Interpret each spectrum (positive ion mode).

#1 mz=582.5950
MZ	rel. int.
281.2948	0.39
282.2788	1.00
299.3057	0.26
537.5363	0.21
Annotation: Tentatively N-[2-(hexadecanoylamino)ethyl]octadecanamide, CCCCCCCCCCCCCCCCCC(=O)NCCNC(=O)CCCCCCCCCCCCCCC or a related isomer (C36H72N2O2, [M+NH4]+). Estimated probability 0.65. It comes off at 6.9 min.
Possible structures for C36H72N2O2 [M+NH4]+ (probability): N-[2-(hexadecanoylamino)ethyl]octadecanamide, CCCCCCCCCCCCCCCCCC(=O)NCCNC(=O)CCCCCCCCCCCCCCC 65%; other 35%
Fragment ions: 281.2948 = C18H37N2+; 282.2788 = C18H36NO+; 299.3057 = C18H39N2O+; 537.5363 = C34H69N2O2+ (loss of C2H7N)

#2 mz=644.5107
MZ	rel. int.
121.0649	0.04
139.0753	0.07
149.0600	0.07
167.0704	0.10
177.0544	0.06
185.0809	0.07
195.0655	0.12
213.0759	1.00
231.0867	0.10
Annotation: C36H70NO8+; most likely C36H66O8 as [M+NH4]+. No structure assigned. Estimated probability 0.78. It comes off at 6.6 min.
Fragment ions: 121.0649 = C8H9O+; 139.0753 = C8H11O2+; 149.0600 = C9H9O2+; 167.0704 = C9H11O3+; 177.0544 = C10H9O3+; 185.0809 = C9H13O4+; 195.0655 = C10H11O4+; 213.0759 = C10H13O5+; 231.0867 = C10H15O6+

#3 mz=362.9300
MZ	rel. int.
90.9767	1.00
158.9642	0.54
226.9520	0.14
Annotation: Probably not a sample metabolite as such: salt cluster ion, C2H9O10SNa6+. Estimated probability 0.97. It comes off at 7.4 min.

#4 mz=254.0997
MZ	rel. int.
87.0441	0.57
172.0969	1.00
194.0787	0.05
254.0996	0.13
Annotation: Tentatively 2-[acetyl(2-acetyloxyethyl)amino]ethyl acetate, CC(=O)OCCN(CCOC(C)=O)C(C)=O (C10H17NO5, [M+Na]+). Class: Carboxylic acids and derivatives. Estimated probability 0.65. It comes off at 6.8 min.
Possible structures for C10H17NO5 [M+Na]+ (probability): 2-[acetyl(2-acetyloxyethyl)amino]ethyl acetate, CC(=O)OCCN(CCOC(C)=O)C(C)=O 65%; other 35%
Fragment ions: 87.0441 = C4H7O2+ (loss of C6H10NNaO3); 172.0969 = C8H14NO3+ (loss of C2H3NaO2); 194.0787 = C8H13NNaO3+ (loss of C2H4O2); 254.0996 = C10H17NNaO5+ precursor

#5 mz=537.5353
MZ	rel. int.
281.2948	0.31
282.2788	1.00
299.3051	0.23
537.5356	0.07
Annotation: Likely N-[2-(hexadecanoylamino)ethyl]hexadecanamide, CCCCCCCCCCCCCCCC(=O)NCCNC(=O)CCCCCCCCCCCCCCC or a close isomer (C34H68N2O2, [M+H]+). Class: Fatty Acyls. Estimated probability 0.73. It comes off at 7.0 min.
Possible structures for C34H68N2O2 [M+H]+ (probability): N-[2-(hexadecanoylamino)ethyl]hexadecanamide, CCCCCCCCCCCCCCCC(=O)NCCNC(=O)CCCCCCCCCCCCCCC 73%; 2-hexyl-N-[2-(2-hexyldecanoylamino)ethyl]decanamide, CCCCCCCCC(CCCCCC)C(=O)NCCNC(=O)C(CCCCCC)CCCCCCCC 4%; other 23%
Fragment ions: 281.2948 = C18H37N2+; 282.2788 = C18H36NO+; 299.3051 = C18H39N2O+; 537.5356 = C34H69N2O2+ precursor

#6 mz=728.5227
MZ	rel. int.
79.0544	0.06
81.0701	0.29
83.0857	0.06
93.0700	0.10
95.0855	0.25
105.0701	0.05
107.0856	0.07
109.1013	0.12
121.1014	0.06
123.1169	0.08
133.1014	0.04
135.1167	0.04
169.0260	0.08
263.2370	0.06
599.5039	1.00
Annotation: Likely CCCCCC=CCC=CCCCCCCCC(=O)OCC(COP(=O)(O)OC)OC(=O)CCCCCCCC=CCC=CCCCCC or a close isomer (C40H71O8P, [M+NH4]+). Class: Glycerophospholipids. Estimated probability 0.74. It comes off at 6.8 min.
Possible structures for C40H71O8P [M+NH4]+ (probability): CCCCCC=CCC=CCCCCCCCC(=O)OCC(COP(=O)(O)OC)OC(=O)CCCCCCCC=CCC=CCCCCC 74%; CCC=CCC=CCC=CCCCCCCCCCC(=O)OC(COC(=O)CCCCCCCC=CCCCCCC)COP(=O)(O)OC 3%; other 23%
Fragment ions: 79.0544 = C6H7+; 81.0701 = C6H9+; 83.0857 = C6H11+; 93.0700 = C7H9+; 95.0855 = C7H11+; 105.0701 = C8H9+; 107.0856 = C8H11+; 109.1013 = C8H13+; 121.1014 = C9H13+; 123.1169 = C9H15+; 133.1014 = C10H13+; 135.1167 = C10H15+; 169.0260 = C4H10O5P+; 263.2370 = C18H31O+; 599.5039 = C39H67O4+ (loss of CH8NO4P)

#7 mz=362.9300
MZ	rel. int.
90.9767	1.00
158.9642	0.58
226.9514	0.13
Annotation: Probably not a sample metabolite as such: salt cluster ion, C2H9O10SNa6+. Estimated probability 0.97. It comes off at 6.9 min.

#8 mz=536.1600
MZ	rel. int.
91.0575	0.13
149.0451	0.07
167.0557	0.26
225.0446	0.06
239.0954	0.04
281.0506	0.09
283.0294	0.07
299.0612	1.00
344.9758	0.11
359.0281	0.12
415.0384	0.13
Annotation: Likely siloxane background ion. Estimated probability 0.95. It comes off at 6.8 min.

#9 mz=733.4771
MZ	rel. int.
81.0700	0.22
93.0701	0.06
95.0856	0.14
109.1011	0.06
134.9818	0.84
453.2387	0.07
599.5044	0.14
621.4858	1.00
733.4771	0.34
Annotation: Ion formula probably C40H71NaO8P+. Class: Glycerophospholipids. Estimated probability 0.76. It comes off at 6.9 min.
Fragment ions: 81.0700 = C6H9+; 93.0701 = C7H9+; 95.0856 = C7H11+; 109.1011 = C8H13+; 134.9818 = CH5NaO4P+; 733.4771 = C40H71NaO8P+ precursor

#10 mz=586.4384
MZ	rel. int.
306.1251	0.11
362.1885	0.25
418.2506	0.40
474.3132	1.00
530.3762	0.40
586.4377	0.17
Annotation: C36H61NO3P+; most likely C36H60NO3P as [M+H]+. No structure assigned. Class: Benzene and substituted derivatives. Estimated probability 0.82. It comes off at 7.0 min.
Possible structures for C36H60NO3P [M+H]+ (probability): CCCCN(CCCC)P(=O)(Oc1ccc(C(C)(C)C)cc1C(C)(C)C)Oc1ccc(C(C)(C)C)cc1C(C)(C)C (in silico) 11%; CC(C)(C)c1cc(C(C)(C)C)c(OP(N)(=O)Oc2c(C(C)(C)C)cc(C(C)(C)C)cc2C(C)(C)C)c(C(C)(C)C)c1 (in silico) 3%; other 86%
Fragment ions: 306.1251 = C16H21NO3P+; 362.1885 = C20H29NO3P+; 418.2506 = C24H37NO3P+ (loss of C12H24); 474.3132 = C28H45NO3P+ (loss of C8H16); 530.3762 = C32H53NO3P+ (loss of C4H8); 586.4377 = C36H61NO3P+ precursor

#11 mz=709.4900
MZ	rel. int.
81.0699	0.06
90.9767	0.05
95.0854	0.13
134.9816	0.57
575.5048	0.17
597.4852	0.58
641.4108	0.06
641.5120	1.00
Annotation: Small ions: 95.0854 C7H11+, 81.0699 C6H9+. Formula: undetermined. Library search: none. It comes off at 6.6 min.

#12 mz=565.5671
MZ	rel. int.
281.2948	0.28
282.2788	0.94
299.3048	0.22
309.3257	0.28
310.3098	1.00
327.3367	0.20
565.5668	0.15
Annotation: Likely N-[2-(hexadecanoylamino)ethyl]octadecanamide, CCCCCCCCCCCCCCCCCC(=O)NCCNC(=O)CCCCCCCCCCCCCCC or a close isomer (C36H72N2O2, [M+H]+). Class: Fatty Acyls. Estimated probability 0.73. It comes off at 7.1 min.
Possible structures for C36H72N2O2 [M+H]+ (probability): N-[2-(hexadecanoylamino)ethyl]octadecanamide, CCCCCCCCCCCCCCCCCC(=O)NCCNC(=O)CCCCCCCCCCCCCCC 73%; other 27%
Fragment ions: 281.2948 = C18H37N2+; 282.2788 = C18H36NO+; 299.3048 = C18H39N2O+; 309.3257 = C20H41N2+; 310.3098 = C20H40NO+; 327.3367 = C20H43N2O+; 565.5668 = C36H73N2O2+ precursor

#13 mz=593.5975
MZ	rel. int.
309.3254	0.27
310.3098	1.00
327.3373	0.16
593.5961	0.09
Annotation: Likely CCCCCCCCCCCCCCCCCC(=O)NCCNC(=O)CCCCCCCCCCCCCCCCC or a close isomer (C38H76N2O2, [M+H]+). Class: Fatty Acyls. Estimated probability 0.74. It comes off at 6.7 min.
Possible structures for C38H76N2O2 [M+H]+ (probability): CCCCCCCCCCCCCCCCCC(=O)NCCNC(=O)CCCCCCCCCCCCCCCCC 74%; other 26%
Fragment ions: 309.3254 = C20H41N2+; 310.3098 = C20H40NO+; 327.3373 = C20H43N2O+; 593.5961 = C38H77N2O2+ precursor

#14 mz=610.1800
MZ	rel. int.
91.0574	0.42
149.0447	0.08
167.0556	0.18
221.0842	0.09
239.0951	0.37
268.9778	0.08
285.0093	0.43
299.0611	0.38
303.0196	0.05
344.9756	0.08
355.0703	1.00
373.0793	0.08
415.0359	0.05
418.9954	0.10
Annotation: Likely siloxane background ion. Estimated probability 0.95. It comes off at 7.4 min.

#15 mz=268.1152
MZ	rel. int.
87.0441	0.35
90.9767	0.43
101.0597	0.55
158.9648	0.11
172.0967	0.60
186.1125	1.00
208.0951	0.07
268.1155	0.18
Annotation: C11H19NNaO5+; most likely C11H19NO5 as [M+Na]+. No structure assigned. Class: Carboxylic acids and derivatives. Another ion of the same compound would help confirm this. Estimated probability 0.76. It comes off at 6.8 min.
Fragment ions: 87.0441 = C4H7O2+ (loss of C7H12NNaO3); 101.0597 = C5H9O2+ (loss of C6H10NNaO3); 172.0967 = C8H14NO3+ (loss of C3H5NaO2); 186.1125 = C9H16NO3+ (loss of C2H3NaO2); 208.0951 = C9H15NNaO3+ (loss of C2H4O2); 268.1155 = C11H19NNaO5+ precursor

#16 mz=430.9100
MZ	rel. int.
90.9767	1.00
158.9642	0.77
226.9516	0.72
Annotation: Likely inorganic or metal-containing ion. Estimated probability 0.80. It comes off at 7.4 min.

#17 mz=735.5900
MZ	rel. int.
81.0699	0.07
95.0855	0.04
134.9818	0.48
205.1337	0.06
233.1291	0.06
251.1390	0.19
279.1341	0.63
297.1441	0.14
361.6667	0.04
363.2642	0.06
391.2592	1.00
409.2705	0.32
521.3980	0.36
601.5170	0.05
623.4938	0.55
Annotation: Small ions: 81.0699 C6H9+. Candidate ion formulas, none certain: C43H79N2O7+ 0.24. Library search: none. It comes off at 7.0 min.

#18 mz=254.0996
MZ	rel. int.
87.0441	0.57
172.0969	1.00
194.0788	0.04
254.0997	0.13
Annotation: Tentatively 2-[acetyl(2-acetyloxyethyl)amino]ethyl acetate, CC(=O)OCCN(CCOC(C)=O)C(C)=O (C10H17NO5, [M+Na]+). Class: Carboxylic acids and derivatives. Estimated probability 0.65. It comes off at 7.3 min.
Possible structures for C10H17NO5 [M+Na]+ (probability): 2-[acetyl(2-acetyloxyethyl)amino]ethyl acetate, CC(=O)OCCN(CCOC(C)=O)C(C)=O 65%; other 35%
Fragment ions: 87.0441 = C4H7O2+ (loss of C6H10NNaO3); 172.0969 = C8H14NO3+ (loss of C2H3NaO2); 194.0788 = C8H13NNaO3+ (loss of C2H4O2); 254.0997 = C10H17NNaO5+ precursor

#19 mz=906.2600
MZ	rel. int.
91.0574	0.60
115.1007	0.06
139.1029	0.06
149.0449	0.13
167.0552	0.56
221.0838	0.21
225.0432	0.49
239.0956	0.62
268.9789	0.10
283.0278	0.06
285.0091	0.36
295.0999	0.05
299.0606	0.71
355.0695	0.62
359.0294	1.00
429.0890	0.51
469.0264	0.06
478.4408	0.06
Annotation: Likely siloxane background ion. Estimated probability 0.95. It comes off at 6.7 min.

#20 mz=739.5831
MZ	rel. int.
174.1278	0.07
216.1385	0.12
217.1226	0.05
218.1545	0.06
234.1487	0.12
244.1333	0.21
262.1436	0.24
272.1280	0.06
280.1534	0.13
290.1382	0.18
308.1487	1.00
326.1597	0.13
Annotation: Small ions: 174.1278 C12H16N+. Candidate ion formulas, none certain: C42H79N2O8+ 0.42. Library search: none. It comes off at 6.6 min.

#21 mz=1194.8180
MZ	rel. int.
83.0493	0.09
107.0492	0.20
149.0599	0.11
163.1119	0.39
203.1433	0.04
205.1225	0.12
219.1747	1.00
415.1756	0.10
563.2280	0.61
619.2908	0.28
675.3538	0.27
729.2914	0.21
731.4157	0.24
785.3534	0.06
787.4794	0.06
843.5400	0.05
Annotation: Likely Antioxidant 1010, CC(C)(C)c1cc(CCC(=O)OCC(COC(=O)CCc2cc(C(C)(C)C)c(O)c(C(C)(C)C)c2)(COC(=O)CCc2cc(C(C)(C)C)c(O)c(C(C)(C)C)c2)COC(=O)CCc2cc(C(C)(C)C)c(O)c(C(C)(C)C)c2)cc(C(C)(C)C)c1O (C73H108O12, [M+NH4]+). Estimated probability 0.85. It comes off at 6.7 min.
Possible structures for C73H108O12 [M+NH4]+ (probability): Antioxidant 1010, CC(C)(C)c1cc(CCC(=O)OCC(COC(=O)CCc2cc(C(C)(C)C)c(O)c(C(C)(C)C)c2)(COC(=O)CCc2cc(C(C)(C)C)c(O)c(C(C)(C)C)c2)COC(=O)CCc2cc(C(C)(C)C)c(O)c(C(C)(C)C)c2)cc(C(C)(C)C)c1O 85%; other 15%
Fragment ions: 83.0493 = C5H7O+; 107.0492 = C7H7O+ hydroxybenzyl; 149.0599 = C9H9O2+; 163.1119 = C11H15O+; 203.1433 = C14H19O+; 205.1225 = C13H17O2+; 219.1747 = C15H23O+ (piece *Cc1cc(C(C)(C)C)c(O)c(C(C)(C)C)c1); 415.1756 = C23H27O7+; 675.3538 = C40H51O9+; 729.2914 = C41H45O12+; 731.4157 = C44H59O9+; 785.3534 = C45H53O12+; 787.4794 = C48H67O9+; 843.5400 = C52H75O9+

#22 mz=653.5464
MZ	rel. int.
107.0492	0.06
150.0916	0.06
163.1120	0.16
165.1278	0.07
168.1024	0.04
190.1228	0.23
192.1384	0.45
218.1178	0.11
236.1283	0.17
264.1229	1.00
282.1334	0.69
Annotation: Small ions: 165.1278 C11H17O+, 163.1120 C11H15O+, 150.0916 C9H12NO+. Candidate ion formulas, none certain: C38H73N2O6+ 0.38. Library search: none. It comes off at 6.7 min.

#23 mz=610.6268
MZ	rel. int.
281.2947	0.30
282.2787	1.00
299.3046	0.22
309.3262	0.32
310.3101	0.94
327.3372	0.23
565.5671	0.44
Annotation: Mass differences fit C2H7N to 565.5671. Candidate ion formulas, none certain: C38H80N3O2+ 0.13. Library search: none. It comes off at 7.1 min.

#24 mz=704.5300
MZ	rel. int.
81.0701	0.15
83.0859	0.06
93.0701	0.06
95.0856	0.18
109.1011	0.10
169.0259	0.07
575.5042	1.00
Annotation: Candidate ion formulas, none certain: C38H74NO10+ 0.85. Assuming C38H74NO10+: fragment formulas: 575.5042 C37H67O4+, 109.1011 C8H13+, 95.0856 C7H11+, 93.0701 C7H9+, 83.0859 C6H11+, 81.0701 C6H9+. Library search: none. It comes off at 6.6 min.

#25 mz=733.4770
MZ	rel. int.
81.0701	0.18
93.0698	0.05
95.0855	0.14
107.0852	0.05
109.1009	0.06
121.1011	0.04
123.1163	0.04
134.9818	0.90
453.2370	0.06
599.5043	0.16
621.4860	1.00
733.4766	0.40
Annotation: Ion formula probably C40H71NaO8P+. Class: Glycerophospholipids. Estimated probability 0.76. It comes off at 7.3 min.
Fragment ions: 81.0701 = C6H9+; 93.0698 = C7H9+; 95.0855 = C7H11+; 107.0852 = C8H11+; 109.1009 = C8H13+; 121.1011 = C9H13+; 123.1163 = C9H15+; 134.9818 = CH5NaO4P+; 453.2370 = C22H39NaO6P+; 733.4766 = C40H71NaO8P+ precursor

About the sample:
Mass spectrometer: Q-Exactive
Run type: blank
Data set: Corn Time Laps II
Tags: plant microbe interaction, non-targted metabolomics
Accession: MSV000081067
